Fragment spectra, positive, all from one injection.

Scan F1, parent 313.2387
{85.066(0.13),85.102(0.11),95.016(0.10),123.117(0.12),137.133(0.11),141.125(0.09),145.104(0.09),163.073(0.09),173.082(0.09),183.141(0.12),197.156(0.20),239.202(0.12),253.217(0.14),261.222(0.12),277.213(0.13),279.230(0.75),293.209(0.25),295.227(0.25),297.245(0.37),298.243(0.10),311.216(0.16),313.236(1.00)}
Ion formula probably C18H33O4+. It comes off at 7.8 min.

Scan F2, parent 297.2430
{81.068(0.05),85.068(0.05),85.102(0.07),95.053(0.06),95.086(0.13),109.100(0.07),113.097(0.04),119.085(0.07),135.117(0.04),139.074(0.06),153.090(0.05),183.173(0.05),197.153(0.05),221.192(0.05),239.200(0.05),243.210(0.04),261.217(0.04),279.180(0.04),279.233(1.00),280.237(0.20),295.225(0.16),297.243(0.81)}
The ion is C18H33O3+. This scan alone may not settle the call. Estimated probability 0.98. It comes off at 7.8 min.

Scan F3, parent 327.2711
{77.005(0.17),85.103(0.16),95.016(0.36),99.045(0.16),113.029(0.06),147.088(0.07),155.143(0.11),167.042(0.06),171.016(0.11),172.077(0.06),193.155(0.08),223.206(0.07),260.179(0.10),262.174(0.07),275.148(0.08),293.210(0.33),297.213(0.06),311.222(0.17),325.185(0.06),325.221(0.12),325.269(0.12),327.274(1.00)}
Small ions: 99.045 C5H7O2+, 85.103 C6H13+. It comes off at 7.7 min.

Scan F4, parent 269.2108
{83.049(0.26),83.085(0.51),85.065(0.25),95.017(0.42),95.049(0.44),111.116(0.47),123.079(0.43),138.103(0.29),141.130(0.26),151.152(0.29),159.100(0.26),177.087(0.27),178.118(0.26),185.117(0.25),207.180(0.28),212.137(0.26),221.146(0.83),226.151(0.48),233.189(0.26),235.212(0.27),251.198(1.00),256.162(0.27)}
Precursor loses 2 H2O to 233.189. Small ions: 111.116 C8H15+, 83.085 C6H11+. It comes off at 7.8 min.

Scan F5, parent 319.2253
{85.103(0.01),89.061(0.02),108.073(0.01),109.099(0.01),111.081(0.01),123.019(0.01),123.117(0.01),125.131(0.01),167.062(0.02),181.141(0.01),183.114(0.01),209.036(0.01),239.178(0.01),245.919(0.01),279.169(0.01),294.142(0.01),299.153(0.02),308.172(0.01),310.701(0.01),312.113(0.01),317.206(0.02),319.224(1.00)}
The ion is C18H32NaO3+. Another ion of the same compound would help confirm this. It comes off at 7.8 min.

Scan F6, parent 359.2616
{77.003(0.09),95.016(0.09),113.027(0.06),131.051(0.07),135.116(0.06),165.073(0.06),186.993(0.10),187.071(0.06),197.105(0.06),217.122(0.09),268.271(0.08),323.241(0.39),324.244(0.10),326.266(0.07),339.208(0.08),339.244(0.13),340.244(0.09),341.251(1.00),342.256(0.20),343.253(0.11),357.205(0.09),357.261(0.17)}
Formula candidates: C20H39O3S+, score 0.48. Precursor loses H2O to 341.251, 2 H2O to 323.241. It comes off at 7.8 min.

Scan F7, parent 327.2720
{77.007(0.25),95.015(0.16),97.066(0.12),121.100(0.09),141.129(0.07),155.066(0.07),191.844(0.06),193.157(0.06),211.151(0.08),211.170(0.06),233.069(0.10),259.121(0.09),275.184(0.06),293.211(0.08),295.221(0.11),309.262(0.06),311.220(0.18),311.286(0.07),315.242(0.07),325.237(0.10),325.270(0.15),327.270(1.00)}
Precursor loses H2O to 309.262. Small ions: 141.129 C9H17O+, 97.066 C6H9O+. It comes off at 7.8 min.

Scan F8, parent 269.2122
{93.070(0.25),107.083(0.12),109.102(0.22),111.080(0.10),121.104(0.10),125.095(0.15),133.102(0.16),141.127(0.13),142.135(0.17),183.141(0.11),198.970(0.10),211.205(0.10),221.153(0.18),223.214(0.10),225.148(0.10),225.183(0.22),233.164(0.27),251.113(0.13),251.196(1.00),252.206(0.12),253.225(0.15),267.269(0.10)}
Small ions: 109.102 C8H13+, 93.070 C7H9+. It comes off at 7.6 min.

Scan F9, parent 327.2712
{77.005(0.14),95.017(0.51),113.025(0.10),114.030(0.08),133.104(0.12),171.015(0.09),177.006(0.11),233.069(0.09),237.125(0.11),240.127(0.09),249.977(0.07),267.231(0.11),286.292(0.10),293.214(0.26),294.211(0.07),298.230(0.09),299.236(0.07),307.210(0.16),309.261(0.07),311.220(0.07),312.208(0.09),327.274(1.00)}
Precursor loses H2O to 309.261. It comes off at 7.8 min.

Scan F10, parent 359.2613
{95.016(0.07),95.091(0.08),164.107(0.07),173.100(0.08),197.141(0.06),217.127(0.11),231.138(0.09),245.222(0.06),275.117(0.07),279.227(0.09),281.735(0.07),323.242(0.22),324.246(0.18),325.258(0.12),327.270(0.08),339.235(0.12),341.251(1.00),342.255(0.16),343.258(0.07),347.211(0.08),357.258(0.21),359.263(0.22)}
Formula candidates: C20H39O3S+, score 0.57. If right, neutral C20H38O3S, [M+H]+. Under C20H39O3S+: fragments: 341.251 C20H37O2S+, 323.242 C20H35OS+, 217.127 C11H21O2S+, 173.100 C9H17OS+. Precursor loses H2O to 341.251, 2 H2O to 323.242. It comes off at 7.8 min.

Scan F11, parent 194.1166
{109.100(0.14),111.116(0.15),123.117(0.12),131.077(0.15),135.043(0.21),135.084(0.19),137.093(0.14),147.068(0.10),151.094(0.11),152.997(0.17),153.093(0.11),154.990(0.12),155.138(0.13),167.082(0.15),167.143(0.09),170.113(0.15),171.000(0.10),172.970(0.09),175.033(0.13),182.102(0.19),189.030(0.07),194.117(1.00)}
Ion formula probably C11H16NO2+. This scan alone may not settle the call. It comes off at 7.7 min.

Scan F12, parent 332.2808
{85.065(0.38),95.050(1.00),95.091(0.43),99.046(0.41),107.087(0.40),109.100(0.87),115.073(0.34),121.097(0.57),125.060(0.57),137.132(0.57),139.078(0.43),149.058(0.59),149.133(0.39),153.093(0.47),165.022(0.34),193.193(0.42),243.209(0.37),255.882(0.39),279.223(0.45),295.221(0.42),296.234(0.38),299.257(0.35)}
Ion formula probably C18H38NO4+. This scan alone may not settle the call. It comes off at 7.7 min.

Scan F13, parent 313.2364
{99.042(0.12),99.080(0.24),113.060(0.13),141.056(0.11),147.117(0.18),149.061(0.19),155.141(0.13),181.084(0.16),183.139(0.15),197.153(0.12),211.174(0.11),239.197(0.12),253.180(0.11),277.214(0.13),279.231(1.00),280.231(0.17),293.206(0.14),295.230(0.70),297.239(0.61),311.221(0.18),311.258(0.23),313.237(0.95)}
Ion formula probably C18H33O4+. It comes off at 7.8 min.

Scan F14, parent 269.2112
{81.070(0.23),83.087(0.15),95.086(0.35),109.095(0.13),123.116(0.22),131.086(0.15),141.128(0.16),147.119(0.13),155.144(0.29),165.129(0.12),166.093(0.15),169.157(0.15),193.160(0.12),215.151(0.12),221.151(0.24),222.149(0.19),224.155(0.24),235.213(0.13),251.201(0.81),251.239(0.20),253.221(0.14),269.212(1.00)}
The ion is C16H29O3+. It comes off at 7.6 min.

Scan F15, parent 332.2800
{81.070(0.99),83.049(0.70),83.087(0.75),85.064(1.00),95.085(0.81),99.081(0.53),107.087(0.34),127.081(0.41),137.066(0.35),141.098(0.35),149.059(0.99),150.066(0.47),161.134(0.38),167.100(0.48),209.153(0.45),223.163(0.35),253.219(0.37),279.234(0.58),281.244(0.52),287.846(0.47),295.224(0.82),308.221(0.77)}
Fragments: 85.064 C5H9O+, 81.070 C6H9+. Ion formula probably C18H38NO4+. Much of the strong signal is not assigned to this ion. It comes off at 7.7 min.

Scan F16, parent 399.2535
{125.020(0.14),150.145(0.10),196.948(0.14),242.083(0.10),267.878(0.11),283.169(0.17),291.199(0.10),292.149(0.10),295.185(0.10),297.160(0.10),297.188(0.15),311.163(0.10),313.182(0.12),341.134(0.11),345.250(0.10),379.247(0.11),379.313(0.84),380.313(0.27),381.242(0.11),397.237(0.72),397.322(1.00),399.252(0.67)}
Precursor loses H2O to 381.242, HF to 379.247. It comes off at 7.6 min.

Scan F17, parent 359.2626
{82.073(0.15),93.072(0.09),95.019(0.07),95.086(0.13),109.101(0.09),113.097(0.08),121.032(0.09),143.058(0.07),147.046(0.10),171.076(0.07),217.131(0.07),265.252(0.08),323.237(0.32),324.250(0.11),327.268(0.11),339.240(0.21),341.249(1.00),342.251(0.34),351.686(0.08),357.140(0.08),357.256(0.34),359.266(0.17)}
Small ions: 113.097 C7H13O+, 109.101 C8H13+, 95.086 C7H11+. It comes off at 7.7 min.

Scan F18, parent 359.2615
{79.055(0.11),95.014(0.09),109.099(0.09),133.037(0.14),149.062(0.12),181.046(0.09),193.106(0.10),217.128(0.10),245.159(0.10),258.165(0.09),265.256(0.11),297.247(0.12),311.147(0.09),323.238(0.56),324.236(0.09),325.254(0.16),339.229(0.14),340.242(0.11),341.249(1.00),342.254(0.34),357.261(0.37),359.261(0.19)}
Small ions: 95.014 C5H3O2+, 79.055 C6H7+. It comes off at 7.8 min.

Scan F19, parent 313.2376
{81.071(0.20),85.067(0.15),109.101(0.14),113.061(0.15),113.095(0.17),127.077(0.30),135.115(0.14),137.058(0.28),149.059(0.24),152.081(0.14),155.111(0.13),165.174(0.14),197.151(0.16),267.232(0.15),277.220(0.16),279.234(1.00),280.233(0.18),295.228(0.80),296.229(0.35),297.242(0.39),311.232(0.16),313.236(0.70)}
Assigned ions: 295.228 C18H31O3+, 149.059 C9H9O2+. The ion is C18H33O4+. It comes off at 7.7 min.

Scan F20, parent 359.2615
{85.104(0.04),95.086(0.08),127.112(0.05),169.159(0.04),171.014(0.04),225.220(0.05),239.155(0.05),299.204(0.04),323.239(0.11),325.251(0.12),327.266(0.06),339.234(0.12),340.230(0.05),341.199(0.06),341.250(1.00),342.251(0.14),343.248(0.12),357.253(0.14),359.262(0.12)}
Formula candidates: C20H39O3S+, score 0.32. Precursor loses H2O to 341.250, 2 H2O to 323.239. Small ions: 95.086 C7H11+. It comes off at 7.7 min.

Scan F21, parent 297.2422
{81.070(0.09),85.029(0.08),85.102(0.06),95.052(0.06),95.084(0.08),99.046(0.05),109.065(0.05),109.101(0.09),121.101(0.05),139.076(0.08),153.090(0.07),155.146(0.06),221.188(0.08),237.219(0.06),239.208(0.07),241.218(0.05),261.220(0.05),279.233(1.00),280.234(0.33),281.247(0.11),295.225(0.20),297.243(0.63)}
Likely formula C18H32O3 ([M+H]+, ion C18H33O3+). Estimated probability 0.84. It comes off at 7.8 min.

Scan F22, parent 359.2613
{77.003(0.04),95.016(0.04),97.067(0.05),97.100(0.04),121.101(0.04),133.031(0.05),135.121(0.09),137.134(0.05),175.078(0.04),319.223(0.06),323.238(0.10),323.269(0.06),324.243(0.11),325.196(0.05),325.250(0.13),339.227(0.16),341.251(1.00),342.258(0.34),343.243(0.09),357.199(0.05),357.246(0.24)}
Formula candidates: C20H39O3S+, score 0.66. If right, neutral C20H38O3S, [M+H]+. Precursor loses H2O to 341.251. It comes off at 7.7 min.

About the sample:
Mass spectrometer: maXis
Run type: blank
Project: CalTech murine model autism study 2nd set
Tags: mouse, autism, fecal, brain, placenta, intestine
